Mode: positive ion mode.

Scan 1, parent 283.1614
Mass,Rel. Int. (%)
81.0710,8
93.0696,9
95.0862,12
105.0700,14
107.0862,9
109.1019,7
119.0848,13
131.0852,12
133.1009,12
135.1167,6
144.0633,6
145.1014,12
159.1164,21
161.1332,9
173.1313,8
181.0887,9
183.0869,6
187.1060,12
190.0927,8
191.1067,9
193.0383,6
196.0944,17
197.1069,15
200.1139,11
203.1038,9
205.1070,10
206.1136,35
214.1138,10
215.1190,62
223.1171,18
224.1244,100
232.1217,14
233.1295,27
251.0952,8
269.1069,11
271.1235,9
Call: Not annotated. RT 5.3 min.

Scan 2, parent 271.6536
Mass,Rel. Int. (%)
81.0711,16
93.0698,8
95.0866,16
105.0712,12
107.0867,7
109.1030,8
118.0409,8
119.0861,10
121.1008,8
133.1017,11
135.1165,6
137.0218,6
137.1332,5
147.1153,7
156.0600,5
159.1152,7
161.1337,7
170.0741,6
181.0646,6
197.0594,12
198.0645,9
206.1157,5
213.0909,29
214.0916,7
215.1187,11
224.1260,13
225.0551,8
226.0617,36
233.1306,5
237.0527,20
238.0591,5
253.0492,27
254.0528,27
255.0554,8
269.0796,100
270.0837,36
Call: No confident match or formula. RT 5.2 min.

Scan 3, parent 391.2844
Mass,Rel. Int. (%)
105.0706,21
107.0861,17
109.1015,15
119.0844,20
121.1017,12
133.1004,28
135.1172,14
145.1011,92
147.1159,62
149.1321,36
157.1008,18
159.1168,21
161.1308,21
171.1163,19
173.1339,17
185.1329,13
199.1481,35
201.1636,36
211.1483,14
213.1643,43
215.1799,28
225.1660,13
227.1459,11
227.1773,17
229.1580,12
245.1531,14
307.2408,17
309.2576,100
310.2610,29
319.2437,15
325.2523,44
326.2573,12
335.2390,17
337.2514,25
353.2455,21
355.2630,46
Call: Losses from the precursor: 2 H2O to 355.2630. Tentatively 12-Ketolithocholic acid, CC(CCC(=O)O)C1CCC2C3CCC4CC(O)CCC4(C)C3CC(=O)C12C (C24H38O4, [M+H]+). Estimated probability 0.55. RT 6.1 min.
Possible structures for C24H38O4 [M+H]+ (probability): 12-Ketolithocholic acid, CC(CCC(=O)O)C1CCC2C3CCC4CC(O)CCC4(C)C3CC(=O)C12C (0.55) | CC(CC(O)C(=O)O)C1CCC2C3CCC4CCCCC4(C)C3CC(=O)C12C (0.05) | 7beta-Hydroxy-12-oxo-5beta-cholan-24-oic Acid, CC(CCC(=O)O)C1CCC2C3C(O)CC4CCCCC4(C)C3CC(=O)C12C (0.04) | not listed (0.36)

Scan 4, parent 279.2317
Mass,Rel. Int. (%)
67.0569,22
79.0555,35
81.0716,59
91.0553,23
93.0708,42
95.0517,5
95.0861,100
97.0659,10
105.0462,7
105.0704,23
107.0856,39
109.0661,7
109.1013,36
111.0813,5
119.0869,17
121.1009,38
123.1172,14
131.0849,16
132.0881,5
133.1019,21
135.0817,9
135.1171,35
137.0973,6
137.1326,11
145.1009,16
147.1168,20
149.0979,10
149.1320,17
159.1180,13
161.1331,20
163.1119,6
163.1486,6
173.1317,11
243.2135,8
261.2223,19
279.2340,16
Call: Losses from the precursor: H2O to 261.2223. Assigned ions: 135.1171 C10H15+, 121.1009 C9H13+, 109.1013 C8H13+, 107.0856 C8H11+, 95.0861 C7H11+, 93.0708 C7H9+. The ion is C18H31O2+. Likely class: Fatty Acyls. Estimated probability 1.00. RT 5.9 min.

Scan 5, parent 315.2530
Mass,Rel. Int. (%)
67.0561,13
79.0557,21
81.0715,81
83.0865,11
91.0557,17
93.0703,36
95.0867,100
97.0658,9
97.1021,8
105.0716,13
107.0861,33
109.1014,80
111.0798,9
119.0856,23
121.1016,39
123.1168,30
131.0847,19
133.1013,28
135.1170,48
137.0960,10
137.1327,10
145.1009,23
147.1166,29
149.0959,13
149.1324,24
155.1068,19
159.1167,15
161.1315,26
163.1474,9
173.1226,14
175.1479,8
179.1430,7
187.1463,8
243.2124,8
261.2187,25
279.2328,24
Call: Losses from the precursor: 2 H2O to 279.2328. Fragment formulas: 135.1170 C10H15+, 123.1168 C9H15+, 121.1016 C9H13+, 109.1014 C8H13+, 107.0861 C8H11+, 93.0703 C7H9+. Likely formula C18H34O4 ([M+H]+, ion C18H35O4+). Estimated probability 0.90. RT 5.9 min.
Possible structures for C18H34O4 [M+H]+ (probability): 18-hydroxy-(9,10)-epoxy-octadecanoate, O=C(O)CCCCCCCC1OC1CCCCCCCCO (0.11) | not listed (0.89)

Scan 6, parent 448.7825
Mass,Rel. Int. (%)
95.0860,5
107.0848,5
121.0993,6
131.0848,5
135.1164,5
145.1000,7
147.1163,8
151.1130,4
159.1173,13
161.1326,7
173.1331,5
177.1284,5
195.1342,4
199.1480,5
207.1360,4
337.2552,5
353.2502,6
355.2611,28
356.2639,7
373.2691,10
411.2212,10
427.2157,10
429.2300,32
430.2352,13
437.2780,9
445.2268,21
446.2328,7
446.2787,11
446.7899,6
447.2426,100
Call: By mass alone: 173.1331 C13H17+, 161.1326 C12H17+, 159.1173 C12H15+, 147.1163 C11H15+. RT 5.3 min.

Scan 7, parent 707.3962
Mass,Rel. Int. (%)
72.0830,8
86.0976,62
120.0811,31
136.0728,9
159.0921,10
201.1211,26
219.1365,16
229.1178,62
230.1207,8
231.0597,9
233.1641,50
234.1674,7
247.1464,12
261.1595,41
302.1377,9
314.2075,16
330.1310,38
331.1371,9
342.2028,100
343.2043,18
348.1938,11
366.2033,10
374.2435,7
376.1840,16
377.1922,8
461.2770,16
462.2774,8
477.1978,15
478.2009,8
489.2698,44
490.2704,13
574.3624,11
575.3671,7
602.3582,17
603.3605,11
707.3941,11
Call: Fragments: 461.2770 C24H37N4O5+, 342.2028 C16H28N3O5+, 261.1595 C15H21N2O2+, 233.1641 C14H21N2O+, 229.1178 C10H17N2O4+, 120.0811 C8H10N+. Likely formula C34H54N6O10 ([M+H]+, ion C34H55N6O10+). Estimated probability 0.87. RT 4.4 min.

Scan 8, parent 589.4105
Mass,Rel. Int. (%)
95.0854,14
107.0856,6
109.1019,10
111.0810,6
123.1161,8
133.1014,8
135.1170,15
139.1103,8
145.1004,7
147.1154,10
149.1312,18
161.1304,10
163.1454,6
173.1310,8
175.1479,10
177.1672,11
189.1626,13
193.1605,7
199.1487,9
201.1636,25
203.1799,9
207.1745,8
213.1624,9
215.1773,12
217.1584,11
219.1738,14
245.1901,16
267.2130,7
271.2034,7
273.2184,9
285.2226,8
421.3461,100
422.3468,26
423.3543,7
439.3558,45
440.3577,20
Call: Main product ions: 439.3558 C30H47O2+, 421.3461 C30H45O+. Likely formula C35H56O7 ([M+H]+, ion C35H57O7+). Estimated probability 0.77. RT 5.8 min.

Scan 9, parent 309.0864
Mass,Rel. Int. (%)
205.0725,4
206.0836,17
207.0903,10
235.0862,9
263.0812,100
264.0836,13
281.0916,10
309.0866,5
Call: Losses from the precursor: CH2O2 to 263.0812. Peaks explained: 281.0916 C16H13N2O3+, 263.0812 C16H11N2O2+. Likely Flazin, O=C(O)c1cc2c([nH]c3ccccc32)c(-c2ccc(CO)o2)n1 (C17H12N2O4, [M+H]+). Likely class: Harmala alkaloids. Estimated probability 0.81. RT 4.5 min.
Possible structures for C17H12N2O4 [M+H]+ (probability): Flazin, O=C(O)c1cc2c([nH]c3ccccc32)c(-c2ccc(CO)o2)n1 (0.81) | not listed (0.19)

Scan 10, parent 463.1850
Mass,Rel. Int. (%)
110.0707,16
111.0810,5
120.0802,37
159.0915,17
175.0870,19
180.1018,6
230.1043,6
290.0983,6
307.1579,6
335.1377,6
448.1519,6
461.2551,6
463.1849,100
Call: Likely Diferuloyl putrescine, COc1cc(C=CC(=O)NCCCCNC(=O)C=Cc2ccc(O)c(OC)c2)ccc1O (C24H28N2O6, [M+Na]+). This ion alone may not settle the call. Estimated probability 0.72. RT 4.5 min.

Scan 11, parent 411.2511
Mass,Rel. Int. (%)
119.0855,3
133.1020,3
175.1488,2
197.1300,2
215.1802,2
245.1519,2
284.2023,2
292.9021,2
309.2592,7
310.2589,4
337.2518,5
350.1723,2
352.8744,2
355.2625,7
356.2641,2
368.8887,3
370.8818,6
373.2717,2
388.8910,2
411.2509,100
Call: Losses from the precursor: C2H2O3 to 337.2518. Ion formula probably C24H36NaO4+. This scan alone may not settle the call. RT 6.1 min.

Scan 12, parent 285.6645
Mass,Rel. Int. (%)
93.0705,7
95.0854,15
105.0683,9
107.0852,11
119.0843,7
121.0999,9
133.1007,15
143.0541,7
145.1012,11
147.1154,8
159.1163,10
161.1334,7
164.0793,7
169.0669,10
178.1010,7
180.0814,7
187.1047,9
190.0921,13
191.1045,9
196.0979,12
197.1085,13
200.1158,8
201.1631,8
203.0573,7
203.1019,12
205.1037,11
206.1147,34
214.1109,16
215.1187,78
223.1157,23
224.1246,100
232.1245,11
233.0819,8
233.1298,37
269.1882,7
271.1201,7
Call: No confident match or formula. RT 5.4 min.

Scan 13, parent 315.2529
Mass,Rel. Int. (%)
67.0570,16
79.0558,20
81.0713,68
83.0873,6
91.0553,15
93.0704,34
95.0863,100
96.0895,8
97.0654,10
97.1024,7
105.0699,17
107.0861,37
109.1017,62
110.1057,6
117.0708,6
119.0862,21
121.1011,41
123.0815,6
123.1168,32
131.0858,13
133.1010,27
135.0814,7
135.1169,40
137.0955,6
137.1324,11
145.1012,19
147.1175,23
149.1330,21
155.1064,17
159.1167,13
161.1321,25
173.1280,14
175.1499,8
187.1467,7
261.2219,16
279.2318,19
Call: Losses from the precursor: 2 H2O to 279.2318, 3 H2O to 261.2219. Peaks explained: 121.1011 C9H13+, 109.1017 C8H13+, 95.0863 C7H11+. Likely formula C18H34O4 ([M+H]+, ion C18H35O4+). Estimated probability 0.90. RT 5.9 min.
Possible structures for C18H34O4 [M+H]+ (probability): 18-hydroxy-(9,10)-epoxy-octadecanoate, O=C(O)CCCCCCCC1OC1CCCCCCCCO (0.11) | not listed (0.89)

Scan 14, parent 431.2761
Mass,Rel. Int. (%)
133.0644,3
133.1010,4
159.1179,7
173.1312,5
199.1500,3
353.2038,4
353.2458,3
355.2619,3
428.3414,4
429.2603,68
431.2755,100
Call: The ion is C24H40NaO5+. This scan alone may not settle the call. RT 5.3 min.

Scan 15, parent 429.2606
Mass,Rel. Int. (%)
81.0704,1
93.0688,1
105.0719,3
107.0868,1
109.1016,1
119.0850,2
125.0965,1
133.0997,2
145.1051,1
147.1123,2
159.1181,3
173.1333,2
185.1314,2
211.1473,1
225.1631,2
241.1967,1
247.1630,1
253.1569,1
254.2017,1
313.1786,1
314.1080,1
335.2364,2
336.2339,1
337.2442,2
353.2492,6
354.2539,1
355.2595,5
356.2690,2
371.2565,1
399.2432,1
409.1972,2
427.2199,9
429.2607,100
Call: Fragment formulas: 355.2595 C22H36NaO2+, 335.2364 C24H31O+, 225.1631 C17H21+, 119.0850 C9H11+. Likely formula C24H38O5 ([M+Na]+, ion C24H38NaO5+). RT 5.2 min.

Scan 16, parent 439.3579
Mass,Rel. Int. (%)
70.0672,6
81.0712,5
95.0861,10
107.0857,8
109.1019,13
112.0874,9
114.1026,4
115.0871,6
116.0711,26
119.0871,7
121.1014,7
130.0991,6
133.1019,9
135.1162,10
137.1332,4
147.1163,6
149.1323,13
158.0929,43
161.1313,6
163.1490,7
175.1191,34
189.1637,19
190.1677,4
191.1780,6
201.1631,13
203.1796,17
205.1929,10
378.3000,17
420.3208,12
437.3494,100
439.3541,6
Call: The ion is C30H47O2+. Much of the strong signal is not assigned to this ion. RT 6.4 min.

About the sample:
Organism or sample type: Mus musculus
Acquired on: maXis
Preparation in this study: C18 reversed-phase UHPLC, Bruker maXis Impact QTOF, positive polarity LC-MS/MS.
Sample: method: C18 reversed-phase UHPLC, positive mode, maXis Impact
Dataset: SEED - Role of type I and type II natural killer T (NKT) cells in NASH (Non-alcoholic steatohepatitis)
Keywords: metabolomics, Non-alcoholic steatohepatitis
